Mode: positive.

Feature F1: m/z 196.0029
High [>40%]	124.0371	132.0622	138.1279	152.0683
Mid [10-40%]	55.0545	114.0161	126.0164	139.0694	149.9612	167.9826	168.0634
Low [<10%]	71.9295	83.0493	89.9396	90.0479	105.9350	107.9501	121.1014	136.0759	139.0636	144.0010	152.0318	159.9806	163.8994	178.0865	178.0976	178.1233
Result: Reads as inorganic or metal-containing ion. This scan alone may not settle the call. RT = 6.9 min

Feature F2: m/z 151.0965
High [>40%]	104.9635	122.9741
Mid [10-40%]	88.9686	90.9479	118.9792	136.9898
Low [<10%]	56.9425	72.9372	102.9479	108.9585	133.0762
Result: C6H15O4+; most likely C6H14O4 as [M+H]+. No structure assigned. Much of the strong signal is not assigned to this ion. RT = 6.9 min

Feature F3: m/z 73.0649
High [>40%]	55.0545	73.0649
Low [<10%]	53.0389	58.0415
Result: C4H9O+; most likely C4H8O as [M+H]+. No structure assigned. Class: Organooxygen compounds. RT = 6.9 min.
Chance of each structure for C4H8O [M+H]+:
Butanone, CCC(C)=O, p=0.47
2-methylpropanal, CC(C)C=O, p=0.11
not listed, p=0.42
Peak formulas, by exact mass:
73.0649 = C4H9O+ (precursor)
55.0545 = C4H7+

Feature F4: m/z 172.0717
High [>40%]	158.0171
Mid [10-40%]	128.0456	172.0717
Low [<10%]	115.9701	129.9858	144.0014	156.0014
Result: Tentative composition C6H10N3O3+. Much of the strong signal is not assigned to this ion. RT = 6.9 min

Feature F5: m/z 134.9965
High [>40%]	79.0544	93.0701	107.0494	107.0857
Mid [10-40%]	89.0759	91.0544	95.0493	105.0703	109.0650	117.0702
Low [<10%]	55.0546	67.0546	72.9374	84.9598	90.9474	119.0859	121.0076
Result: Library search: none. Formula: undetermined. RT = 6.9 min

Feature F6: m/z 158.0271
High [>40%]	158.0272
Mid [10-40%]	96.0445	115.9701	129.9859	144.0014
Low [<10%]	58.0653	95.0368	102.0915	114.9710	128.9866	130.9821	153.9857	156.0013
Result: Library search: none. Formula: undetermined. By mass alone: 96.0445 C5H6NO+. RT = 7.0 min

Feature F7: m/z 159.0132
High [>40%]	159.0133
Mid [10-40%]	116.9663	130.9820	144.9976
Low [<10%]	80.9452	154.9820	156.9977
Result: Reads as inorganic or metal-containing ion. This scan alone may not settle the call. RT = 7.0 min

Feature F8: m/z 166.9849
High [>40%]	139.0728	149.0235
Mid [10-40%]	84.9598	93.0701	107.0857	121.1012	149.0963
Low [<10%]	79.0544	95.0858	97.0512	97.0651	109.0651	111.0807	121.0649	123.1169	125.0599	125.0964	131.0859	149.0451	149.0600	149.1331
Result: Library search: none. Formula: undetermined. RT = 7.0 min

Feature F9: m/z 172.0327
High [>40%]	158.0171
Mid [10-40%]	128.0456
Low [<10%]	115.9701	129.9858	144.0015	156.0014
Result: Reads as metal adduct ion. RT = 7.0 min

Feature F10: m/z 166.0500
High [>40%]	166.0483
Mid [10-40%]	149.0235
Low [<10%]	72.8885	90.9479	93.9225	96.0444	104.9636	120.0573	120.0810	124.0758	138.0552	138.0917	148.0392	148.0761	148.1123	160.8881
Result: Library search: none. Formula: undetermined. Mass differences fit NH3 to 149.0235, H2O to 148.0392, CO to 138.0552. By mass alone: 138.0552 C7H8NO2+. RT = 7.0 min

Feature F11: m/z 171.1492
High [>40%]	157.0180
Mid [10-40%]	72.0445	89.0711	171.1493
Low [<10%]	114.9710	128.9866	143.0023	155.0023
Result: Tentative composition C9H19N2O+. Much of the strong signal is not assigned to this ion. RT = 7.0 min

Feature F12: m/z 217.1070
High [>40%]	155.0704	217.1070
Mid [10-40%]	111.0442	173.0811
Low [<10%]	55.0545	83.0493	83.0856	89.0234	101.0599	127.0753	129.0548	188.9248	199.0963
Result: C10H17O5+; most likely C10H16O5 as [M+H]+. No structure assigned. RT = 7.0 min.
Chance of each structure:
Lactone G (AA-DEG), O=C1CCCCC(=O)OCCOCCO1 as [M+H]+, p=0.21
bis(2-hydroxyethyl) hexanedioate, O=C(CCCCC(=O)OCCO)OCCO as [M+H-H2O]+, p=0.06
not listed, p=0.73
Peak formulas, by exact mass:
217.1070 = C10H17O5+ (precursor)
199.0963 = C10H15O4+
173.0811 = C8H13O4+
155.0704 = C8H11O3+
129.0548 = C6H9O3+
127.0753 = C7H11O2+
111.0442 = C6H7O2+
101.0599 = C5H9O2+
89.0234 = C3H5O3+
83.0856 = C6H11+
83.0493 = C5H7O+
55.0545 = C4H7+

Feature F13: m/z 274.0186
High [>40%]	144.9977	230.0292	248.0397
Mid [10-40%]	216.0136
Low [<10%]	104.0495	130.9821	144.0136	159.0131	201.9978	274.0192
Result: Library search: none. Formula: undetermined. Mass differences fit CO2 to 230.0292. By mass alone: 104.0495 C7H6N+. RT = 7.0 min

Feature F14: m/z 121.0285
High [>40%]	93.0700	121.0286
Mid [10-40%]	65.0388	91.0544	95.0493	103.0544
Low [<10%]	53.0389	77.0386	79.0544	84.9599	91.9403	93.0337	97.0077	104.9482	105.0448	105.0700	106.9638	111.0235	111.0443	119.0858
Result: The ion is C7H5O2+. RT = 7.1 min

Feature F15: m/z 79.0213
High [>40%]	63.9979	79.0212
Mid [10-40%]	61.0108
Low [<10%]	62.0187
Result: Best structure, with high confidence: Dimethyl sulfoxide, C[S+](C)[O-] (C2H6OS, [M+H]+). RT = 7.1 min.
Chance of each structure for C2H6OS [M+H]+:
Dimethyl sulfoxide, C[S+](C)[O-], p=0.90
not listed, p=0.10
Peak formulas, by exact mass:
79.0212 = C2H7OS+ (precursor)
61.0108 = C2H5S+

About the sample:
Instrument: Q Exactive HF
Sample: material: river surface water; setting: river, Luxembourg monitoring; method: LC-HRMS Q Exactive HF, positive mode; extract: solid-phase extraction (HLB disk), acetonitrile/water 10:90
Dataset: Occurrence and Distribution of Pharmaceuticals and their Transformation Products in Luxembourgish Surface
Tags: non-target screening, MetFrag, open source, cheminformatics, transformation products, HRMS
